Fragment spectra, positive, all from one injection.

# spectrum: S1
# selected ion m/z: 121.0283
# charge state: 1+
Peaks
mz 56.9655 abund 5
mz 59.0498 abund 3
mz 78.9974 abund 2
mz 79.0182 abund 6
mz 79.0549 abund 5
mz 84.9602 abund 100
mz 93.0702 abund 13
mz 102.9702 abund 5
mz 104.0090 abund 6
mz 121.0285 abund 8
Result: Probably not a sample metabolite as such: calcium adduct ion, CaCH9N2O2+. Elutes at 0.9 min.

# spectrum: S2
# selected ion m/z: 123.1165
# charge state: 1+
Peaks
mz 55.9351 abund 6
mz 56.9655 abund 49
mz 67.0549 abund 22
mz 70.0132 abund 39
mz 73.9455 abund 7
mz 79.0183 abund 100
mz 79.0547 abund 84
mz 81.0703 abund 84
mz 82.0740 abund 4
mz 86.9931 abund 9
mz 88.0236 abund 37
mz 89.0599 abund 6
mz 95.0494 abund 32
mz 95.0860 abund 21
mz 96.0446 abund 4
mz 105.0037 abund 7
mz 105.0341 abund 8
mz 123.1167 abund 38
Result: Composition C9H15+; not identified further. Possibly formed in the source. Elutes at 0.9 min.

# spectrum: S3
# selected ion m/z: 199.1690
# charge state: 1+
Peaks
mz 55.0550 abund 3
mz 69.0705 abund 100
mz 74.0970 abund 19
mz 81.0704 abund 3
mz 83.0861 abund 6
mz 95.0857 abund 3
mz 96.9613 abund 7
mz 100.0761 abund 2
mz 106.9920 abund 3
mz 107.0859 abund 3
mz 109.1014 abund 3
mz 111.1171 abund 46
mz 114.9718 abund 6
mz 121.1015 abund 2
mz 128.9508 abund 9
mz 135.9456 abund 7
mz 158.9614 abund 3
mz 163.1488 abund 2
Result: C12H23O2+; most likely C12H22O2 as [M+H]+. No structure assigned. Elutes at 0.9 min.
Peak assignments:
  69.0705: C5H9+
  83.0861: C6H11+
  111.1171: C8H15+

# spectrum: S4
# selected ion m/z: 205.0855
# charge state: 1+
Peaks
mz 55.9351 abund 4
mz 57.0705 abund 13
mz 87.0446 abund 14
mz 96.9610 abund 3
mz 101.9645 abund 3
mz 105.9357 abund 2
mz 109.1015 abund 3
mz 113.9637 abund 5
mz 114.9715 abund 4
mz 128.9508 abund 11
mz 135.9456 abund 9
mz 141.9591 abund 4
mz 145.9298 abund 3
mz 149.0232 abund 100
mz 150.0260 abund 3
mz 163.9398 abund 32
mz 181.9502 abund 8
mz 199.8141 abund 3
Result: Ion formula probably C12H13O3+. A better scan would help confirm this. Elutes at 0.9 min.
Peak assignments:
  57.0705: C4H9+
  87.0446: C4H7O2+
  149.0232: C8H5O3+
Possible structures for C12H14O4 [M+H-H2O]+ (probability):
  Monobutyl phthalate, CCCCOC(=O)c1ccccc1C(=O)O 0.20
  Diethyl phthalate, CCOC(=O)c1ccccc1C(=O)OCC 0.03
  something else 0.77

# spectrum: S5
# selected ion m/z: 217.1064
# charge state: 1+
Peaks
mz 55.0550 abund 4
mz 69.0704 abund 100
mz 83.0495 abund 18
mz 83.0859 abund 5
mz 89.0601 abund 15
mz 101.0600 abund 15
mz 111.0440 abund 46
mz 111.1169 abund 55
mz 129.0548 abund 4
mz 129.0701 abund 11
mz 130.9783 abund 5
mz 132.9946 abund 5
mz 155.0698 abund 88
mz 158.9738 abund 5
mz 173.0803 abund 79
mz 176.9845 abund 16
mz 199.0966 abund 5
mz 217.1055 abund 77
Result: Ranked ion formulas (unconfirmed): C10H17O5+ 0.86; C9H14N4NaO+ 0.13. Top candidate: [M+H]+ of C10H16O5. Assuming C10H17O5+: peaks explained: 199.0966 C10H15O4+, 173.0803 C8H13O4+, 155.0698 C8H11O3+, 129.0548 C6H9O3+, 111.1169 C8H15+, 111.0440 C6H7O2+, 101.0600 C5H9O2+, 89.0601 C4H9O2+, 83.0859 C6H11+, 83.0495 C5H7O+, 69.0704 C5H9+, 55.0550 C4H7+. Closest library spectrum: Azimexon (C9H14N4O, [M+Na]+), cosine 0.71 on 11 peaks; too weak to name it. Elutes at 0.9 min.

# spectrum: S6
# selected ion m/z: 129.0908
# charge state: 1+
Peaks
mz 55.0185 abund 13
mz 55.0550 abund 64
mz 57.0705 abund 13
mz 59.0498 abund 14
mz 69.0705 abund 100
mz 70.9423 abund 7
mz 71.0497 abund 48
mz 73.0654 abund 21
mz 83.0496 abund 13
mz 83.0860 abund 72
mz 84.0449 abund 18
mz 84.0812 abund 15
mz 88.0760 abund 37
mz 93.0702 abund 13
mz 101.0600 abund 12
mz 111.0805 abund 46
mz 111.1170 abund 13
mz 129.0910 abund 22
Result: Losses from the precursor: H2O to 111.0805, CH2O2 to 83.0860, C2H6O to 83.0496, C2H4O2 to 69.0705. Low-mass fragments fit 111.0805 C7H11O+, 101.0600 C5H9O2+, 88.0760 C4H10NO+, 84.0812 C5H10N+, 84.0449 C4H6NO+, 83.0860 C6H11+, 83.0496 C5H7O+, 73.0654 C4H9O+, 71.0497 C4H7O+, 69.0705 C5H9+, 59.0498 C3H7O+, 57.0705 C4H9+, 55.0550 C4H7+, 55.0185 C3H3O+. No formula scored well. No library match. Elutes at 1.0 min.

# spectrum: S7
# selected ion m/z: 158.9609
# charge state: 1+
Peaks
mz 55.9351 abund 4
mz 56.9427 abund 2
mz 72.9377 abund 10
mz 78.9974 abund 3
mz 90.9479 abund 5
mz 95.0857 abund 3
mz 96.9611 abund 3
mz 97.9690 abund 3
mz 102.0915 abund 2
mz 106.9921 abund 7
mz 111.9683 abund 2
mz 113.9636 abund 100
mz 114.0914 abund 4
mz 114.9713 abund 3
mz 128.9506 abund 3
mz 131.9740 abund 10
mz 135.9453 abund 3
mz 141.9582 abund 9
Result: Reads as inorganic or metal-containing ion. Elutes at 1.0 min.

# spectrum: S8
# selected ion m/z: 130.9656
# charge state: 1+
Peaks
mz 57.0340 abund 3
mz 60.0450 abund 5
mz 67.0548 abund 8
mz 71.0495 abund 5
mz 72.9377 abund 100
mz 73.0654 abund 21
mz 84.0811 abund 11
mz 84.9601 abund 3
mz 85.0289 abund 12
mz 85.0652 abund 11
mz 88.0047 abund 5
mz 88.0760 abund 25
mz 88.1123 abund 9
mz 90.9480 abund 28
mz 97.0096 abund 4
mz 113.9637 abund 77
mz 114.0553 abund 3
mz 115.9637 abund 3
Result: Probably not a sample metabolite as such: iron adduct ion, FeC2H5NO2+. Elutes at 1.0 min.

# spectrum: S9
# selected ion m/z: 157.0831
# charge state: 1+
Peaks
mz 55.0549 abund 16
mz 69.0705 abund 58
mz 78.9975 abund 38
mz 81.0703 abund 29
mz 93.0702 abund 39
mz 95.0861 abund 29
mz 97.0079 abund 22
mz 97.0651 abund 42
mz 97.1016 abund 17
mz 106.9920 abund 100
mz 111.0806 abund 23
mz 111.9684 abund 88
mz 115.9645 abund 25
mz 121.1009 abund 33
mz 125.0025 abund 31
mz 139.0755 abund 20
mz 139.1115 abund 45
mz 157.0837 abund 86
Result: Ion formula probably C6H14NaO3+. A better scan would help confirm this. Some main peaks are unassigned, so the spectrum may be mixed. Elutes at 1.0 min.

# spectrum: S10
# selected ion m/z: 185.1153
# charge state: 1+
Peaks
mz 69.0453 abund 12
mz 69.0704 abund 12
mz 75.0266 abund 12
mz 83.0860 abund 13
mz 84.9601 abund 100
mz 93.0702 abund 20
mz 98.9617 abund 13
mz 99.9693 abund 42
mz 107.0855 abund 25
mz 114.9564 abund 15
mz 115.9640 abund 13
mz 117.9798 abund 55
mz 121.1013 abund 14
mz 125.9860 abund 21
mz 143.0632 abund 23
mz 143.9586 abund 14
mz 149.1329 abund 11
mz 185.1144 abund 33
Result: Low-mass fragments fit 107.0855 C8H11+. No formula scored well. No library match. Elutes at 1.0 min.

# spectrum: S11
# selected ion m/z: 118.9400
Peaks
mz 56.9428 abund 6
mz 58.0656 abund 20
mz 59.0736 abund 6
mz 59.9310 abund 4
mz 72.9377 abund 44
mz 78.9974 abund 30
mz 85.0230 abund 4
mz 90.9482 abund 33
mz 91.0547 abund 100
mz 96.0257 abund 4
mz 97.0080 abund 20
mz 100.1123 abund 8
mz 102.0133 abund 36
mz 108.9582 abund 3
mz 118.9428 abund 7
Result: No formula scored well. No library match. Elutes at 1.0 min.

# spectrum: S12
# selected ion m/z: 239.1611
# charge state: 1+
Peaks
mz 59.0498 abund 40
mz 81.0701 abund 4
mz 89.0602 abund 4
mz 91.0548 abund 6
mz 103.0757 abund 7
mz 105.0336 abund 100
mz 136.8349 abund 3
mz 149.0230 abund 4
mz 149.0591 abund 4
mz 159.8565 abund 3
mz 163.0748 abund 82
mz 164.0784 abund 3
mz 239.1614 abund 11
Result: Ion formula probably C12H24NaO3+. This ion alone may not settle the call. Elutes at 1.0 min.

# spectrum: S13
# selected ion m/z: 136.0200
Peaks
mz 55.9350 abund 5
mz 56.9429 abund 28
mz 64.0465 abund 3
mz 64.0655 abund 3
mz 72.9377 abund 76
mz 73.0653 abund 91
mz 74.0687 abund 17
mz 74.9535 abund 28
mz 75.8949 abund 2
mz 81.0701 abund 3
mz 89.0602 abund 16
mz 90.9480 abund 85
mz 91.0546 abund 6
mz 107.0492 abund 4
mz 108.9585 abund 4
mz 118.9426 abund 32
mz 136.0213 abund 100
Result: No formula scored well. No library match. Elutes at 1.0 min.

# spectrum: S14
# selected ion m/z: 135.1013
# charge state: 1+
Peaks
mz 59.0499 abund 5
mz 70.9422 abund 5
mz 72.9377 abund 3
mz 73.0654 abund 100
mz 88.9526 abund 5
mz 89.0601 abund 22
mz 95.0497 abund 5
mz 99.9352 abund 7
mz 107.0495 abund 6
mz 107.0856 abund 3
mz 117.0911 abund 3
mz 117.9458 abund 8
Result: Likely 2-(2-Ethoxyethoxy)ethanol, CCOCCOCCO (C6H14O3, [M+H]+). Likely class: Organooxygen compounds. A better scan would help confirm this. Elutes at 1.1 min.
Peak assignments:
  59.0499: C3H7O+
  73.0654: C4H9O+
  89.0601: C4H9O2+
Possible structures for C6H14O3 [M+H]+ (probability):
  2-(2-Ethoxyethoxy)ethanol, CCOCCOCCO 0.74
  something else 0.26

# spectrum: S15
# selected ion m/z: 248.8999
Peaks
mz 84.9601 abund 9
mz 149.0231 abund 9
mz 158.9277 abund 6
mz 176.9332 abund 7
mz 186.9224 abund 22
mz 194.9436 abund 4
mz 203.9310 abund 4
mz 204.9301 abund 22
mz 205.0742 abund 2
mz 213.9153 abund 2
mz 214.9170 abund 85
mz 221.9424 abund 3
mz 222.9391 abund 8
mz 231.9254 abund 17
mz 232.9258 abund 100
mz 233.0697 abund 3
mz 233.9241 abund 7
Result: Reads as inorganic or metal-containing ion. Elutes at 1.2 min.

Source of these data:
Organisms in the study include: Bacteria, Fungi
Acquired on: Q Exactive Plus
Sample: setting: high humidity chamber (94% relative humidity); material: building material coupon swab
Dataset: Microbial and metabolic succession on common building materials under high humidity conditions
Tags: metabolomics, built environment
MassIVE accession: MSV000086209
